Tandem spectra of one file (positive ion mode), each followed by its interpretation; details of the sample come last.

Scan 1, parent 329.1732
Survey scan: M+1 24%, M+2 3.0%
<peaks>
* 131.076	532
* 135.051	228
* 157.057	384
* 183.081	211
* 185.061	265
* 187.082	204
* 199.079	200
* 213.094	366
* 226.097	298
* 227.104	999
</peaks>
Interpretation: Best ion formula, uncertain: C20H25O4+. Much of the strong signal is not assigned to this ion. Observed at 2.8 min. Collision energy 20.

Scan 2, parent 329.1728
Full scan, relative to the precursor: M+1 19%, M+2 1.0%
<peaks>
* 145.066	294 "C10H9O+"
* 159.081	999 "C11H11O+"
* 171.083	346
* 185.061	311 "C12H9O2+"
* 198.069	372
* 213.089	420 "C14H13O2+"
* 227.105	438 "C15H15O2+"
* 227.117	293
* 269.154	549 "C18H21O2+"
* 270.152	334
</peaks>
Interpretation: Best ion formula, uncertain: C20H25O4+. Observed at 2.9 min. Collision energy 20.

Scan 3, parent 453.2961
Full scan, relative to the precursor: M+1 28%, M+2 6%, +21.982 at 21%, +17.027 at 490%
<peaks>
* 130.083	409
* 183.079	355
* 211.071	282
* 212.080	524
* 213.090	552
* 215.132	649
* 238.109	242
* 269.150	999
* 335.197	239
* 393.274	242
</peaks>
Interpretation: Mass differences fit C2H4O2 to 393.274. Formula: undetermined. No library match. Observed at 2.9 min. Collision energy 20.

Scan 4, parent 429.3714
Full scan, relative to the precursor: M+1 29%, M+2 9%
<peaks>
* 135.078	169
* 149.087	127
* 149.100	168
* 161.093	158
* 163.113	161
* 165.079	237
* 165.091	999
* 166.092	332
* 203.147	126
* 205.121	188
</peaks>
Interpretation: The ion is C29H49O2+. Much of the strong signal is not assigned to this ion. Observed at 3.1 min. Collision energy 20.

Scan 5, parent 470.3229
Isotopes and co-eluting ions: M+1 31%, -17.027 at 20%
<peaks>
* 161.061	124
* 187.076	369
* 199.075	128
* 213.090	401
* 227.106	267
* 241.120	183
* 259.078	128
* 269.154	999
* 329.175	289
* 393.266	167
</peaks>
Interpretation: Formula: undetermined. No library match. Observed at 2.9 min. Collision energy 20.

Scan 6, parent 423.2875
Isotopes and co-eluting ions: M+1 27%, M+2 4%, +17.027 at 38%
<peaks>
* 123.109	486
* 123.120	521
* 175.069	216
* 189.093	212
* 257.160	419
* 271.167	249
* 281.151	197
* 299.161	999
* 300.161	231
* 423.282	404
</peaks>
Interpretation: Best ion formula, uncertain: C28H39O3+. Much of the strong signal is not assigned to this ion. Observed at 3.0 min. Collision energy 20.

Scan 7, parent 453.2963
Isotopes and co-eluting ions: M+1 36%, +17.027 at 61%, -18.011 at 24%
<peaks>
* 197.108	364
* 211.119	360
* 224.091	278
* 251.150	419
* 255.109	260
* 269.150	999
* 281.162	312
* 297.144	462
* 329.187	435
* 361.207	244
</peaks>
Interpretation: Candidate ion formulas, none certain: C24H41N2O6+, score 0.09. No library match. Observed at 2.9 min. Collision energy 20.

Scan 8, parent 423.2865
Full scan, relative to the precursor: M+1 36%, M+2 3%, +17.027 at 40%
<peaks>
* 135.116	123 "C10H15+"
* 149.133	194 "C11H17+"
* 197.097	170 "C14H13O+"
* 201.125	160
* 225.093	129 "C15H13O2+"
* 243.088	136
* 299.166	999 "C19H23O3+"
* 299.229	114
* 300.165	133
* 423.292	218 "precursor"
</peaks>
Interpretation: Best ion formula, uncertain: C28H39O3+. Observed at 3.0 min. Collision energy 20.

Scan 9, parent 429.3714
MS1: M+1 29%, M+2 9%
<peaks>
* 107.084	112 "C8H11+"
* 137.097	200 "C9H13O+"
* 145.098	148
* 149.091	163
* 162.133	130
* 163.097	581
* 163.111	193 "C11H15O+"
* 165.092	999 "C10H13O2+"
* 205.118	214
* 219.140	114 "C14H19O2+"
</peaks>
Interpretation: Best ion formula, uncertain: C29H49O2+. Observed at 3.1 min. Collision energy 20.

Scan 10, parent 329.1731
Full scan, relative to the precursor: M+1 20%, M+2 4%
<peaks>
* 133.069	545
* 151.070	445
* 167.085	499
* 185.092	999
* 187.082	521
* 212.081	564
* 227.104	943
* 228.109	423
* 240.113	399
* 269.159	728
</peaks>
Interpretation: Best ion formula, uncertain: C20H25O4+. A better scan would help confirm this. Much of the strong signal is not assigned to this ion. Observed at 2.8 min. Collision energy 20.

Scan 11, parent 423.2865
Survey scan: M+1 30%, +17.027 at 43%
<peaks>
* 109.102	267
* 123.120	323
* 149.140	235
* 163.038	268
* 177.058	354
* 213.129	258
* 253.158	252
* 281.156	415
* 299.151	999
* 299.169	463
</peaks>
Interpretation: Low-mass fragments fit 149.140 C5H17N4O+, 109.102 C8H13+. Formula: undetermined. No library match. Observed at 3.0 min. Collision energy 20.

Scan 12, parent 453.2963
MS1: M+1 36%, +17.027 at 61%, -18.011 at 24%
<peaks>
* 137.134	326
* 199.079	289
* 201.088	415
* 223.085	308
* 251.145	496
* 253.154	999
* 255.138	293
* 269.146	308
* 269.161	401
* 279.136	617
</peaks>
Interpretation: Low-mass fragments fit 137.134 C10H17+. Formula: undetermined. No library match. Observed at 2.9 min. Collision energy 20.

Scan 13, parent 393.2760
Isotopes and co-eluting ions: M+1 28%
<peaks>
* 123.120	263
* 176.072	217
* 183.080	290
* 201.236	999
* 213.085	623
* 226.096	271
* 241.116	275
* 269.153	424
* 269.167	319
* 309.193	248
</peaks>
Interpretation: Formula: undetermined. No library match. Observed at 2.9 min. Collision energy 20.

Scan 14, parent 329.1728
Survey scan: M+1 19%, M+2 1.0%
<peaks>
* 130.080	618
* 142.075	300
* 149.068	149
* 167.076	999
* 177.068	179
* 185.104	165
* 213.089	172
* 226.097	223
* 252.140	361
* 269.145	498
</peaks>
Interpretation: Best ion formula, uncertain: C20H25O4+. A better scan would help confirm this. Much of the strong signal is not assigned to this ion. Observed at 2.9 min. Collision energy 20.

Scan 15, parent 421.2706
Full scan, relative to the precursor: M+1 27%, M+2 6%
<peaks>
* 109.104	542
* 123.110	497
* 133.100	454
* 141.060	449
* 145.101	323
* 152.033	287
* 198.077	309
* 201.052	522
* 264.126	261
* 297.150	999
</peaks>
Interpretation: Best ion formula, uncertain: C23H42KO4+. This ion alone may not settle the call. Much of the strong signal is not assigned to this ion. Observed at 2.9 min. Collision energy 20.

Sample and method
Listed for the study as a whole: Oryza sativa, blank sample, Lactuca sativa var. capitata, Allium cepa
MS platform: Waters Xevo G2 Q-Tof
Run details: organism: Lindera praecox; tissue: fruit
Study: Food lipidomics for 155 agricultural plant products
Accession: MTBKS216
